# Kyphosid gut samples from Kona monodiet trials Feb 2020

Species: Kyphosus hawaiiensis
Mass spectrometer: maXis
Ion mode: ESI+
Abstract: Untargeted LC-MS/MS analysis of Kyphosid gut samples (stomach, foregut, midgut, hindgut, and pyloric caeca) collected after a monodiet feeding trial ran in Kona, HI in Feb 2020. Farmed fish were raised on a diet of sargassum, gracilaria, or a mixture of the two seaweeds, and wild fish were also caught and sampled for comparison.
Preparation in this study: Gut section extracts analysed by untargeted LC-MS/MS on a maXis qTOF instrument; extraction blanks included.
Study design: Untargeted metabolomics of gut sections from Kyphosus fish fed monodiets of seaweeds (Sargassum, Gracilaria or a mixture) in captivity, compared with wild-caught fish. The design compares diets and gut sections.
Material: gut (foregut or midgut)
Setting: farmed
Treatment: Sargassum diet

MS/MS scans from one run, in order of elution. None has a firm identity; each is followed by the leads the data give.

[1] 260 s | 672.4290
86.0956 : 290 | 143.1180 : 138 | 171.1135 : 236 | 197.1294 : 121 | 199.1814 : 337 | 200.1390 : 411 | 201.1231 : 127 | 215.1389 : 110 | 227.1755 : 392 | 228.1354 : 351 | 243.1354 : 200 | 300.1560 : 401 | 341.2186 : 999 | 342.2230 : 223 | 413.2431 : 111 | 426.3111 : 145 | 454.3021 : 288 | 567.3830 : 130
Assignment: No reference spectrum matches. No confident formula. Small ions: 143.1180 C7H15N2O+, 86.0956 C5H12N+. Commonly read as 86.0956 (leucine or isoleucine immonium), though other structures fit.

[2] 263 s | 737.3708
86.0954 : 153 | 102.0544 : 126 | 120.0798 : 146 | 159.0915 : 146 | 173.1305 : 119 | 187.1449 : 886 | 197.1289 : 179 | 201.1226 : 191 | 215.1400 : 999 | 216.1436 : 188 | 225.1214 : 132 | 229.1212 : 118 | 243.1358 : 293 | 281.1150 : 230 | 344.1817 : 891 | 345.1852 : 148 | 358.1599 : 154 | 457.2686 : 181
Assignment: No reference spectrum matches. No confident formula. Small ions: 159.0915 C10H11N2+, 102.0544 C4H8NO2+.

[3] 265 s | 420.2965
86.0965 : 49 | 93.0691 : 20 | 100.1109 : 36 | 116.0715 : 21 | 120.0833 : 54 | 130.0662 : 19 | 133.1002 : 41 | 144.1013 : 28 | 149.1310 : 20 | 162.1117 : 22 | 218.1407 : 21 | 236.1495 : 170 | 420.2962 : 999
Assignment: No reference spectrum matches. Candidate ion formulas, none certain: C22H46NO2S2+, score 0.19. Small ions: 116.0715 C5H10NO2+, 93.0691 C7H9+, 86.0965 C5H12N+. Commonly read as 86.0965 (leucine or isoleucine immonium), though other structures fit.

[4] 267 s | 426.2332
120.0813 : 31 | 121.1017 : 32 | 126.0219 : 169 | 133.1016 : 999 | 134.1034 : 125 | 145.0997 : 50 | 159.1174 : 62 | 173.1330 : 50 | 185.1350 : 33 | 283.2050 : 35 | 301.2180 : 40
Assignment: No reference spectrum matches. No confident formula. Small ions: 173.1330 C13H17+, 159.1174 C12H15+, 133.1016 C10H13+.

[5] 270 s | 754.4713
86.0956 : 39 | 155.0828 : 82 | 187.0716 : 53 | 199.1803 : 78 C11H23N2O+ | 227.1770 : 201 | 228.1799 : 41 | 243.1357 : 63 C12H15N6+ | 256.1310 : 40 | 284.1250 : 304 | 285.1308 : 34 | 302.1318 : 35 | 318.1654 : 38 | 397.2095 : 99 | 415.2203 : 999 | 416.2226 : 212 | 417.2239 : 41 | 528.3013 : 109 | 754.4680 : 61 C36H64N7O10+ precursor
Assignment: Tentative composition C36H64N7O10+.

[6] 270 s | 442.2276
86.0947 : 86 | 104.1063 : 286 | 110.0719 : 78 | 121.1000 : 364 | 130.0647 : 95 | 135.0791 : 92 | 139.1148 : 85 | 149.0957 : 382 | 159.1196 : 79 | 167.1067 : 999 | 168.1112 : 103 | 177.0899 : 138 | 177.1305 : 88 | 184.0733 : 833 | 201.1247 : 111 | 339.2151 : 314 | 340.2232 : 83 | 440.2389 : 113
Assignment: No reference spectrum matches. No confident formula. Small ions: 130.0647 C9H8N+, 104.1063 C5H14NO+. Commonly read as 104.1063 (choline), though other structures fit.

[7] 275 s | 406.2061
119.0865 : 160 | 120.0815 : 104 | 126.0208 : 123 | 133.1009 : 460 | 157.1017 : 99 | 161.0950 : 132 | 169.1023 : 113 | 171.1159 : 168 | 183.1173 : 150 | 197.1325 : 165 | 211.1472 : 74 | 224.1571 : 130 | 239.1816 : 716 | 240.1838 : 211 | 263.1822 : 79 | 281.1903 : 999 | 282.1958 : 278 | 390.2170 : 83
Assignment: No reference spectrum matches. No confident formula. Small ions: 157.1017 C12H13+, 133.1009 C10H13+, 120.0815 C8H10N+, 119.0865 C9H11+.

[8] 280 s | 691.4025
86.0956 : 124 C5H12N+ | 120.0808 : 999 C8H10N+ | 171.1139 : 138 | 177.1026 : 87 C10H13N2O+ | 197.1293 : 72 C10H17N2O2+ | 205.0974 : 133 C11H13N2O2+ | 215.1404 : 166 C13H17N3+• | 233.1659 : 146 C14H21N2O+ | 243.1349 : 560 | 261.1489 : 121 C16H21O3+ | 273.1602 : 104 C16H21N2O2+ | 318.1815 : 787 C17H24N3O3+ | 319.1853 : 196 | 403.2693 : 153 | 431.2670 : 114 C23H35N4O4+ | 447.2235 : 200 C22H31N4O6+ | 560.3090 : 109 | 691.4031 : 219 C34H55N6O9+ precursor
Assignment: [M+H]+ of C34H54N6O9; a weak lead is CCC(C)C(N)C(=O)NCC(=O)NC(Cc1ccccc1)C(=O)NC(C(=O)NC(C(=O)NC(CCC(=O)O)C(=O)O)C(C)CC)C(C)CC or something close to it.

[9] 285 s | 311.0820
92.0490 : 152 C6H6N+ | 108.0440 : 391 C6H6NO+ | 127.0501 : 34 | 141.0537 : 43 C7H9O3+ | 154.0612 : 105 C6H8N3O2+ | 155.0686 : 60 | 156.0116 : 360 C6H6NO2S+ | 156.0770 : 999 C6H10N3O2+ | 157.0794 : 68 | 173.0584 : 86 | 218.0237 : 88 C6H8N3O4S+ | 230.0806 : 44 | 245.1037 : 101 C12H13N4O2+ | 311.0815 : 152 C12H15N4O4S+ precursor
Assignment: Likely Sulfadimethoxine, COc1cc(NS(=O)(=O)c2ccc(N)cc2)nc(OC)n1 (C12H14N4O4S, [M+H]+).
Chance of each structure for C12H14N4O4S [M+H]+: 0.79 Sulfadimethoxine, COc1cc(NS(=O)(=O)c2ccc(N)cc2)nc(OC)n1; 0.09 sulphamoprine, COc1cc(OC)nc(NS(=O)(=O)c2ccc(N)cc2)n1; 0.05 Sulfadoxine, COc1ncnc(NS(=O)(=O)c2ccc(N)cc2)c1OC; 0.07 none of these

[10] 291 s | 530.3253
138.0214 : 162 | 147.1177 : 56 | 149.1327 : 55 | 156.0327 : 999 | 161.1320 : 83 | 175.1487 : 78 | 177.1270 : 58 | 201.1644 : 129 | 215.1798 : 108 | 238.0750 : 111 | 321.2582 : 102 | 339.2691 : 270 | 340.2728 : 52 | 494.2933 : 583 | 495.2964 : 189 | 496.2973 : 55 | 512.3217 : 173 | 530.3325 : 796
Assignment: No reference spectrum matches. No confident formula. Small ions: 161.1320 C12H17+, 149.1327 C11H17+, 147.1177 C11H15+.

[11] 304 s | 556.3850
236.1498 : 40 C10H22NO5+ | 275.2396 : 40 | 303.2339 : 71 | 475.3397 : 46 C29H47O5+ | 538.3740 : 999 C30H52NO7+ | 539.3774 : 340 | 540.3796 : 71 | 556.3853 : 478 C30H54NO8+ precursor
Assignment: Tentative composition C30H54NO8+.

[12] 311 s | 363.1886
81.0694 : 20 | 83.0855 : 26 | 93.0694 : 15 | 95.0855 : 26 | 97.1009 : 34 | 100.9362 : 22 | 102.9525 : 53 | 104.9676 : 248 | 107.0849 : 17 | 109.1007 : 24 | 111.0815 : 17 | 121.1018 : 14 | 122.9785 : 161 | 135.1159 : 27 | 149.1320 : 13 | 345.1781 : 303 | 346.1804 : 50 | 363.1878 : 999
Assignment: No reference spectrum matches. No confident formula. Precursor loses H2O to 345.1781. Small ions: 135.1159 C10H15+, 109.1007 C8H13+, 107.0849 C8H11+, 97.1009 C7H13+, 95.0855 C7H11+, 83.0855 C6H11+, 81.0694 C6H9+.

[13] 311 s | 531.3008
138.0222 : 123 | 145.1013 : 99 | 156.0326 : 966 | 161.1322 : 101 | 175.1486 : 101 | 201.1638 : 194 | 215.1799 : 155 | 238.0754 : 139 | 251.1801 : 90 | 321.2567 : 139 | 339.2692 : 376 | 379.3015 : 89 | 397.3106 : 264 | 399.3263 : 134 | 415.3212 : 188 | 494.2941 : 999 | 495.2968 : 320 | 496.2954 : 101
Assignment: Composition C27H47O8S+; not identified further. A better scan would help confirm this.

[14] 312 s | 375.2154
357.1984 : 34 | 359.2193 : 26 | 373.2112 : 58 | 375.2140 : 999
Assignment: Likely formula C20H32O5 ([M+Na]+, ion C20H32NaO5+).

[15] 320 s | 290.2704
82.0737 : 37 | 88.0747 : 122 C4H10NO+ | 91.0532 : 77 C7H7+ | 93.0717 : 38 | 105.0693 : 58 C8H9+ | 109.1007 : 46 C8H13+ | 118.0850 : 77 | 119.0831 : 62 | 147.1164 : 42 C11H15+ | 236.1498 : 59 | 242.2492 : 999 C15H32NO+ | 243.2518 : 114 | 272.2582 : 48 C16H34NO2+ | 290.2697 : 447 C16H36NO3+ precursor
Assignment: Likely formula C16H35NO3 ([M+H]+, ion C16H36NO3+). Class: Organonitrogen compounds.
Chance of each structure for C16H35NO3 [M+H]+: 0.46 N,N-bis(2-hydroxyethyl)dodecan-1-amine oxide, CCCCCCCCCCCC[N+]([O-])(CCO)CCO; 0.54 none of these

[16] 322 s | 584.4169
236.1504 : 39 | 331.2644 : 56 C22H35O2+ | 566.4058 : 999 C32H56NO7+ | 567.4079 : 392 | 568.4127 : 83 | 584.4161 : 539 C32H58NO8+ precursor
Assignment: Likely formula C32H57NO8 ([M+H]+, ion C32H58NO8+).

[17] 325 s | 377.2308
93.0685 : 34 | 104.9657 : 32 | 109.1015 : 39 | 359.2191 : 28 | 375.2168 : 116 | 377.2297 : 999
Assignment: Tentative composition C20H34NaO5+.

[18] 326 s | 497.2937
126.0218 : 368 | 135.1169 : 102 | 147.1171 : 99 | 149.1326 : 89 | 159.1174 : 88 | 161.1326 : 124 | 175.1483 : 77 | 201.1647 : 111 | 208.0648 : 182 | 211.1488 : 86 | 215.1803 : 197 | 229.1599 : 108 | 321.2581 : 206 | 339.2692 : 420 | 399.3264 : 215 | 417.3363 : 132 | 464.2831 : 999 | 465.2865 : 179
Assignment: Composition C27H45O6S+; not identified further. A better scan would help confirm this. Much of the strong signal is not assigned to this ion.

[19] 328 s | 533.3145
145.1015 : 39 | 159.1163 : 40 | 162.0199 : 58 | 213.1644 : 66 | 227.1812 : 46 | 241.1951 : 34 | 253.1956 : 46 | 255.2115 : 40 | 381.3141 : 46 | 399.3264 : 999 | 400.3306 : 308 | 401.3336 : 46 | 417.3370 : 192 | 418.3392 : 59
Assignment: Composition C27H49O8S+; not identified further.

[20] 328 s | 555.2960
457.3294 : 92 C27H46NaO4+ | 458.3324 : 31 | 475.3398 : 999 C27H48NaO5+ | 476.3432 : 313 | 477.3457 : 49 | 536.3569 : 37 | 538.3740 : 225 | 539.3801 : 72
Assignment: [M+Na]+ of C27H48O8S; a weak lead is CC(CCCC(C)(O)COS(=O)(=O)O)C1CCC2C3C(O)CC4CC(O)CCC4(C)C3CC(O)C12C or something close to it. A better scan would help confirm this.

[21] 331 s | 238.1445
109.0642 : 100 C7H9O+ | 119.0850 : 56 C9H11+ | 121.0873 : 33 | 136.1120 : 208 C9H14N+ | 137.0963 : 40 C9H13O+ | 148.0760 : 117 C9H10NO+ | 150.1272 : 49 C10H16N+ | 178.1232 : 999 C11H16NO+ | 179.1264 : 109 | 238.1446 : 110 C13H20NO3+ precursor
Assignment: Likely formula C13H19NO3 ([M+H]+, ion C13H20NO3+).

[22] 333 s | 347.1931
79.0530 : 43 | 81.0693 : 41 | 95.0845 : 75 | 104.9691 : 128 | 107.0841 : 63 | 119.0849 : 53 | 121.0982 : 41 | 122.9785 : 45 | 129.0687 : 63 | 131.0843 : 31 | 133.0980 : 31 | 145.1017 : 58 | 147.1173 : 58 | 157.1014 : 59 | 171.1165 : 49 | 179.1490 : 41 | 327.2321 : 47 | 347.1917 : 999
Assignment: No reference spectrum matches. No confident formula. Small ions: 147.1173 C11H15+, 145.1017 C11H13+, 119.0849 C9H11+, 81.0693 C6H9+.

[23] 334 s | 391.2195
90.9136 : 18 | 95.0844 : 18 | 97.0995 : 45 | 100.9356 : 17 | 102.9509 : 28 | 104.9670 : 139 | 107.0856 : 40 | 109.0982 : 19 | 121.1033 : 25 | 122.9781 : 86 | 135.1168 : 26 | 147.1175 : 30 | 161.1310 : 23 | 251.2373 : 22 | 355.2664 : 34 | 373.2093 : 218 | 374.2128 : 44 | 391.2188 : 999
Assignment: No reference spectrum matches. No confident formula. Precursor loses H2O to 373.2093. Small ions: 147.1175 C11H15+, 135.1168 C10H15+, 107.0856 C8H11+.

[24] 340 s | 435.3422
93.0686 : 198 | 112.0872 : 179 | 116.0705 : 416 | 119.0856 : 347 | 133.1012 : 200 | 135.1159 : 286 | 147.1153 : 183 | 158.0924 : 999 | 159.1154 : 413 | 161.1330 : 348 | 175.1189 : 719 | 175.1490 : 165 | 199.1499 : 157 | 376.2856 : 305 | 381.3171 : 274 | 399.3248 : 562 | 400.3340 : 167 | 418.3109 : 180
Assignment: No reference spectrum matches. No confident formula. Small ions: 161.1330 C12H17+, 135.1159 C10H15+, 133.1012 C10H13+, 119.0856 C9H11+, 116.0705 C5H10NO2+.

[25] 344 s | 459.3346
105.0690 : 64 C8H9+ | 107.0859 : 74 C8H11+ | 112.0859 : 116 C5H10N3+ | 115.0869 : 57 C5H11N2O+ | 116.0703 : 167 C5H10NO2+ | 117.0705 : 74 C9H9+ | 130.0983 : 83 C5H12N3O+ | 131.0857 : 99 C10H11+ | 133.1026 : 76 | 143.0853 : 139 C11H11+ | 145.1006 : 62 C11H13+ | 158.0915 : 157 C6H12N3O2+ | 159.0958 : 56 | 175.1190 : 420 C6H15N4O2+ | 400.2932 : 48 | 442.3052 : 80 C26H40N3O3+ | 457.3288 : 556 | 459.3351 : 999
Assignment: Composition C26H43N4O3+; not identified further.
